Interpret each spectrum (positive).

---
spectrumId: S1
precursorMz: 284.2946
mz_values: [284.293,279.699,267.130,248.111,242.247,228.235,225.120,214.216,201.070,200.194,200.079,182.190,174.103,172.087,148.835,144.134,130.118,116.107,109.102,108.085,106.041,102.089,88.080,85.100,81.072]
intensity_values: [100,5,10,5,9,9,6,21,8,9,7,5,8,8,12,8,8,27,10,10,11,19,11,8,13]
Tentatively Dodecanamide, N-hexyl-, CCCCCCCCCCCC(=O)NCCCCCC or a related isomer (C18H37NO, [M+H]+). Elutes at 544 s.

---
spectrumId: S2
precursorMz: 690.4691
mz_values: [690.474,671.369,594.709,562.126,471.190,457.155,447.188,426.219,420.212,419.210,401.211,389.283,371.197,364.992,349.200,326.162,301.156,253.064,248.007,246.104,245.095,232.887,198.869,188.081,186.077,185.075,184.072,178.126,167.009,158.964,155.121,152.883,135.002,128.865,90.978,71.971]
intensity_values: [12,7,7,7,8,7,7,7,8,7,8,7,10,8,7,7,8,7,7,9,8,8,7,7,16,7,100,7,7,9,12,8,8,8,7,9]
assignment: ["C36H69NO9P+ (precursor)",null,null,null,null,null,null,null,"C19H35NO7P+",null,"C20H34O6P+","C21H42O4P+","C19H32O5P+",null,"C20H29O5+","C16H24NO6+","C15H26O4P+",null,null,null,null,null,null,null,null,null,"C5H15NO4P+",null,null,null,null,null,null,null,null,null]
Likely the lipid PS 30:0 (C36H70NO10P, [M+H-H2O]+). Elutes at 508 s.

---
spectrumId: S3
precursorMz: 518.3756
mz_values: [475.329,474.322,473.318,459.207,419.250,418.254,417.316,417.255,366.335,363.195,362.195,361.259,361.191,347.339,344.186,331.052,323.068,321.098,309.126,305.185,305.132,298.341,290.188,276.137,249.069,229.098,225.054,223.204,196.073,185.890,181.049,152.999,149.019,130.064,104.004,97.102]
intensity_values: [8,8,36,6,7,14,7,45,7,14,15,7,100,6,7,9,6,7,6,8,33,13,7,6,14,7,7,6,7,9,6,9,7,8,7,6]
Precursor loses C2H7N to 473.318. Low-mass fragments fit 97.102 C7H13+. Elutes at 585 s.

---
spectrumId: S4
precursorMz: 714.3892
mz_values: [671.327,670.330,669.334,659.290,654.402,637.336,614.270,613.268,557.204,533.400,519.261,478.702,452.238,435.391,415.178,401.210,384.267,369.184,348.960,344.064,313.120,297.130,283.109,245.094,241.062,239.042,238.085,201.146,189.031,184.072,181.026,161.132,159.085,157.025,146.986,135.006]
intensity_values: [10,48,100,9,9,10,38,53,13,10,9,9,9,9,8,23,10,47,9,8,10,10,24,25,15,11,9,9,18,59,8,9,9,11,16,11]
Precursor loses C2H7N to 669.334. Low-mass fragments fit 161.132 C12H17+. Elutes at 515 s.

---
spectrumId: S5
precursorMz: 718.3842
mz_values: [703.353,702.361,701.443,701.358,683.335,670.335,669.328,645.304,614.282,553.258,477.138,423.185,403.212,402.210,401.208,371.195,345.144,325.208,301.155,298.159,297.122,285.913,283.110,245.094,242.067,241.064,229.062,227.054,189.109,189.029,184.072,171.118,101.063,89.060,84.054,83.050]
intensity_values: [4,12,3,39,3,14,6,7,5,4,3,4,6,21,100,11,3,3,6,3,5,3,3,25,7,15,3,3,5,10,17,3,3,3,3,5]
Precursor loses NH3 to 701.358. Ranked ion formulas (unconfirmed): C44H52N3O6+, score 0.28. Elutes at 513 s.

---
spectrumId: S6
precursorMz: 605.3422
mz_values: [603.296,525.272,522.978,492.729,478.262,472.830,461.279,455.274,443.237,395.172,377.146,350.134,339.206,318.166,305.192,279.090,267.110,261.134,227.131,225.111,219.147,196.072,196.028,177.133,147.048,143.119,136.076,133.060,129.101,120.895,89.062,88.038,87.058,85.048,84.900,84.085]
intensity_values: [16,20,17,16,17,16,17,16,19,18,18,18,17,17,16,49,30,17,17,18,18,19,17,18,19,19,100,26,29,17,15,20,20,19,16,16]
Low-mass fragments fit 143.119 C7H15N2O+, 88.038 C3H6NO2+. Elutes at 232 s.

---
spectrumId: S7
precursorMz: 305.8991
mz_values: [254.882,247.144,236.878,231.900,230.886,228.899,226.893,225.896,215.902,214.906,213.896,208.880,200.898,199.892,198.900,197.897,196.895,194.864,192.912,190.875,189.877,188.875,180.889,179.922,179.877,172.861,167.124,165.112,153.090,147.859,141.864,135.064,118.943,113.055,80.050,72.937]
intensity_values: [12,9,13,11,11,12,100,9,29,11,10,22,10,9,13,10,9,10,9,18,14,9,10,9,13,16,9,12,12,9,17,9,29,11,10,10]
Precursor loses C2H2O3 to 231.900. Low-mass fragments fit 80.050 C5H6N+. Elutes at 804 s.

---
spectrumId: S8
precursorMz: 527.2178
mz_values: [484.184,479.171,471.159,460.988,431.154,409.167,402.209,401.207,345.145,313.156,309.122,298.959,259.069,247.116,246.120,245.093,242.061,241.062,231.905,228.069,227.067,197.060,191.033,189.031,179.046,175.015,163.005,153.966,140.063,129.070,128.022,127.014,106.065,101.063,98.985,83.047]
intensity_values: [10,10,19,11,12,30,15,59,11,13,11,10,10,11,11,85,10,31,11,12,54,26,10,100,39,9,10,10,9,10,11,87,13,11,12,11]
Low-mass fragments fit 129.070 C10H9+, 106.065 C7H8N+. Elutes at 358 s.

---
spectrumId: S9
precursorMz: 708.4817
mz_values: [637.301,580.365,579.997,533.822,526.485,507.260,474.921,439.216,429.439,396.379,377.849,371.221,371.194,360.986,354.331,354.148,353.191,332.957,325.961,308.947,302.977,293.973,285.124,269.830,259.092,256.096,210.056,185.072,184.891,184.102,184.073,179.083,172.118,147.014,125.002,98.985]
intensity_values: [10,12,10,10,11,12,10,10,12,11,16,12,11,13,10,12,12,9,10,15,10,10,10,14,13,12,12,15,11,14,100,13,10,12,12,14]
assignment: [null,null,null,null,"C32H64NO4+","C23H42NO9P+•",null,null,null,null,null,null,null,null,null,null,"C26H25O+",null,null,null,null,null,"C14H22O4P+",null,null,null,"C13H8NO2+",null,null,null,"C5H15NO4P+","C7H16O3P+",null,null,null,"H4O4P+"]
Ion formula probably C36H71NO10P+. Elutes at 540 s.

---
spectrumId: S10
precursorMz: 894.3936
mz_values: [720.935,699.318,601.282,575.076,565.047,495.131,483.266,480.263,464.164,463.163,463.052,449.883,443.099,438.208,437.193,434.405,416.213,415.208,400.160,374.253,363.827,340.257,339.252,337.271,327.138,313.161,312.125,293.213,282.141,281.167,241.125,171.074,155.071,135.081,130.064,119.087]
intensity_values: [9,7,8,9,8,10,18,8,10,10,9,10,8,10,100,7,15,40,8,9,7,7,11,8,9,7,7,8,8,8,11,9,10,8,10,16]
Low-mass fragments fit 155.071 C8H11O3+, 135.081 C9H11O+. Elutes at 388 s.

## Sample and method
Organism or sample type: Homo sapiens
MS platform: maXis
Preparation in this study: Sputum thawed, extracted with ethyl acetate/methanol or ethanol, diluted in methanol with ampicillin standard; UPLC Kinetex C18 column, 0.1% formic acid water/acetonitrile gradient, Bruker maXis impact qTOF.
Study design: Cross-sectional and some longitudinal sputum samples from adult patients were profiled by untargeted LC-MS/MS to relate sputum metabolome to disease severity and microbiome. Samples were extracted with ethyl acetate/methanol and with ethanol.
Material: mouth rinse
Method: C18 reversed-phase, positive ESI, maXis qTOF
Project: Cross Sectional CF Sputum Samples
Tags: cystic fibrosis, sputum
